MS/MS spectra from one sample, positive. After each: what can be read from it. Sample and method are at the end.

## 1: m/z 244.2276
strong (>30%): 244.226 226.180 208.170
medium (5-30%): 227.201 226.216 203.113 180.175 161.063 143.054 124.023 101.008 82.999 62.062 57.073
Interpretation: Precursor loses NH3 to 227.201, H2O to 226.216. Ion formula C14H30NO2+; adduct and structure open. tR 1.1 min.

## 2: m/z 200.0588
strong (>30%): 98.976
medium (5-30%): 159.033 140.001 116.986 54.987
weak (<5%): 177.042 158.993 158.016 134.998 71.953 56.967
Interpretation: Reads as calcium adduct ion (CaC7H14NO3+). Confidence 0.58. tR 0.9 min.

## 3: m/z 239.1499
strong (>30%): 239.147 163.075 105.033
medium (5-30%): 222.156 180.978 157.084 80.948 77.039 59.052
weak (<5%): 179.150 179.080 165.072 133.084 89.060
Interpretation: Ranked ion formulas (unconfirmed): C11H19N4O2+ 0.14. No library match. tR 0.2 min.

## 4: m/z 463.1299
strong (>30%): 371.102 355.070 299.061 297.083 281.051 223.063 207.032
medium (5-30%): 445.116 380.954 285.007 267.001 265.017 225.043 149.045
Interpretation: Precursor loses H2O to 445.116. No confident formula. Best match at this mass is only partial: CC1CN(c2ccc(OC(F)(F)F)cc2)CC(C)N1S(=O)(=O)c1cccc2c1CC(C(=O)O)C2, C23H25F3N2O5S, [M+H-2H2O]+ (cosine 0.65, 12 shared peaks). tR 2.1 min.

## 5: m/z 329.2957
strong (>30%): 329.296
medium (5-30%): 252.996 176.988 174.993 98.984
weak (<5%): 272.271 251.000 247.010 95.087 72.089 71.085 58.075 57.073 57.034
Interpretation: Fragments with one fitting formula: 95.087 C7H11+, 71.085 C5H11+, 57.034 C3H5O+. No confident formula. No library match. tR 3.2 min.

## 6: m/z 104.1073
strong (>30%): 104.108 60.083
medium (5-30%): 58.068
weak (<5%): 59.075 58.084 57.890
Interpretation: Ion formula probably C5H14NO+. A better scan would help confirm this. tR 2.0 min.

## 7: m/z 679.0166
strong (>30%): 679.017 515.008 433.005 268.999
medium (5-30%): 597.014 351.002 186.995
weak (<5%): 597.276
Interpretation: Reads as salt cluster ion (C16H24O16Na9+). Confidence 0.87. tR 0.4 min.

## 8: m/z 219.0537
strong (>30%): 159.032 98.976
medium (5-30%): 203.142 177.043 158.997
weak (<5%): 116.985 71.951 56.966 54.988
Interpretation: Reads as metal adduct ion. Confidence 0.60. tR 2.7 min.

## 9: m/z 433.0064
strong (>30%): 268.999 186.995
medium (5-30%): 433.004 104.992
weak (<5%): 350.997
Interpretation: Reads as salt cluster ion (C10H15O10Na6+). Confidence 0.83. tR 0.4 min.

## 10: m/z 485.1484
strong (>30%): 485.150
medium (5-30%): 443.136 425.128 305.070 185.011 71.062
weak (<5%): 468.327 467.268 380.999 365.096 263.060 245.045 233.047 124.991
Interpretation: Precursor loses C2H2O to 443.136, C2H4O2 to 425.128. No confident formula. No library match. tR 0.6 min.

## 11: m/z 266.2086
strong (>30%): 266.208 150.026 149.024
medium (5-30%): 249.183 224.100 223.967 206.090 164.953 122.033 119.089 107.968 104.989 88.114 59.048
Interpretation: Precursor loses NH3 to 249.183. Ion formula C14H29NNaO2+; adduct and structure open. Another ion of the same compound would help confirm this. tR 1.1 min.

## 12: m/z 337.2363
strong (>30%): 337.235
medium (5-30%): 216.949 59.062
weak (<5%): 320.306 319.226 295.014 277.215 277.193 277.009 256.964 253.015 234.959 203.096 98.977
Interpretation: Precursor loses H2O to 319.226. No confident formula. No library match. tR 0.9 min.

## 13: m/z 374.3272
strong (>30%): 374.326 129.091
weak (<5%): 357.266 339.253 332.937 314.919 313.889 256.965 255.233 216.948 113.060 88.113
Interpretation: Ranked ion formulas (unconfirmed): C21H44NO4+ 0.67. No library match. tR 1.5 min.

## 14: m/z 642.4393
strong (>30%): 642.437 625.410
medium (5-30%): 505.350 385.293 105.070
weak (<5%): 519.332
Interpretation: Precursor loses NH3 to 625.410. Ion formula probably C38H60NO7+. Confidence 0.51. tR 5.0 min.
Ranked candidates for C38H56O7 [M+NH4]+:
  0.10 CCCCCCCCCCCCCCCC(=O)OCC(O)C1OC(c2ccc(C)cc2)OC2COC(c3ccc(C)cc3)OC21 (in silico)
  0.90 not listed

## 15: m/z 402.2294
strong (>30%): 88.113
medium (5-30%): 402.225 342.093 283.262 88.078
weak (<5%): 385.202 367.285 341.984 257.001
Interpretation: Fragments with one fitting formula: 88.113 C5H14N+. Ranked ion formulas (unconfirmed): C20H36NO5S+ 0.18. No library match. tR 0.7 min.

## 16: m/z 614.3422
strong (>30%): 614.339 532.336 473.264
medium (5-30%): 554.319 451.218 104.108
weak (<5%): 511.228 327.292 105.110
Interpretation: Precursor loses C2H4O2 to 554.319. Fragments with one fitting formula: 104.108 C5H14NO+. Commonly read as 104.108 (choline), though other structures fit. No confident formula. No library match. tR 2.0 min.

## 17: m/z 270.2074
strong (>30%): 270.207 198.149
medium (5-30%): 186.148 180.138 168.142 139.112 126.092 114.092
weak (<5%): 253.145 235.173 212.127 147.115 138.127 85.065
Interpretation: Likely formula C15H27NO3 ([M+H]+, ion C15H28NO3+). Confidence 0.74. tR 0.5 min.

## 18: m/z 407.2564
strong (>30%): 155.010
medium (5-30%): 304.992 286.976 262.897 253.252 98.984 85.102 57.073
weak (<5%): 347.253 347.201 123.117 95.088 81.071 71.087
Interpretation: Fragments with one fitting formula: 85.102 C6H13+. Ranked ion formulas (unconfirmed): C20H40O6P+ 0.39. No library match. tR 1.8 min.

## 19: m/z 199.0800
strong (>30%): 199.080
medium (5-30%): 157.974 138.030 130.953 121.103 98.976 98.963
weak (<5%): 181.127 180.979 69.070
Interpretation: Fragments with one fitting formula: 121.103 C9H13+, 69.070 C5H9+. No confident formula. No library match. tR 0.4 min.

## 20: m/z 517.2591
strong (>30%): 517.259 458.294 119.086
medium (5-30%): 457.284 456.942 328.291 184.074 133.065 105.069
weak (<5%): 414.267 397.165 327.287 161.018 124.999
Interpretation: Fragments with one fitting formula: 119.086 C9H11+. No confident formula. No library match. tR 2.0 min.

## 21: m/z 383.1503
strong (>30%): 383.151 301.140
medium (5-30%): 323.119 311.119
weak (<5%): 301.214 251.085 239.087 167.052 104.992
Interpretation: No confident formula. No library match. tR 0.4 min.

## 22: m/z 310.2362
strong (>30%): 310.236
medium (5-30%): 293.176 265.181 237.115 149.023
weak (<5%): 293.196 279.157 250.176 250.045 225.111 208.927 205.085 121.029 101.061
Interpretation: Ion formula C16H33NNaO3+; adduct and structure open. Another ion of the same compound would help confirm this. tR 1.0 min.

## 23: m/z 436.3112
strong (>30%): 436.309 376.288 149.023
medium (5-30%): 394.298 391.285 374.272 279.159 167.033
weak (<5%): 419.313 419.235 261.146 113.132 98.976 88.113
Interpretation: Precursor loses C2H2O to 394.298, CH3NO to 391.285, C2H4O2 to 376.288. Ranked ion formulas (unconfirmed): C22H46NO5S+ 0.45. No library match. tR 4.6 min.

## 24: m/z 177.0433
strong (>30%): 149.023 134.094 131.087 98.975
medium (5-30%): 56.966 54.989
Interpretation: Reads as calcium adduct ion (CaC3H11N3O3+). Confidence 0.53. tR 2.5 min.

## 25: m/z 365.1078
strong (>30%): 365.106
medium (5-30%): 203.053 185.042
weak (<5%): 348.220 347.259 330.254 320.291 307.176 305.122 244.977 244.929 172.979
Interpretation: Precursor loses C6H10O5 to 203.053, C6H12O6 to 185.042. Ion formula probably C12H22NaO11+. A better scan would help confirm this. Confidence 0.70. tR 1.3 min.

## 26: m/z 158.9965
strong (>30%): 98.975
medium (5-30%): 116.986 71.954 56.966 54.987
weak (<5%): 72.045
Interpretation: Reads as inorganic or metal-containing ion. Confidence 0.80. tR 1.4 min.

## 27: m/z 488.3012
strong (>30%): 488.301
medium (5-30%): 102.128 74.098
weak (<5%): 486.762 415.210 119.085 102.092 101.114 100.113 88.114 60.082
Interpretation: Fragments with one fitting formula: 102.128 C6H16N+, 100.113 C6H14N+, 74.098 C4H12N+. Ranked ion formulas (unconfirmed): C28H42NO6+ 0.43; C21H47NO9P+ 0.16. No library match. tR 0.6 min.

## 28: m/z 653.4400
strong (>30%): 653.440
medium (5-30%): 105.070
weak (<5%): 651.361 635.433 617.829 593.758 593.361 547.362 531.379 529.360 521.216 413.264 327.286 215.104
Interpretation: Fragments with one fitting formula: 105.070 C8H9+. No confident formula. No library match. tR 5.8 min.

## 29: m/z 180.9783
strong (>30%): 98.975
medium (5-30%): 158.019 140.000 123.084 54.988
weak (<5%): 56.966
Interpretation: Reads as inorganic or metal-containing ion. Confidence 0.80. tR 1.1 min.

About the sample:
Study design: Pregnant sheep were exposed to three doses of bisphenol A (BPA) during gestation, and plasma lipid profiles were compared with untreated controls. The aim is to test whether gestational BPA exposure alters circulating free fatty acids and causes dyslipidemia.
Material: lipid standards
Run type: standard
Project: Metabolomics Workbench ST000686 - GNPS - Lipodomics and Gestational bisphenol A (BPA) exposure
Tags: Metabolomics Workbench, ST000686, MS analysis
Repository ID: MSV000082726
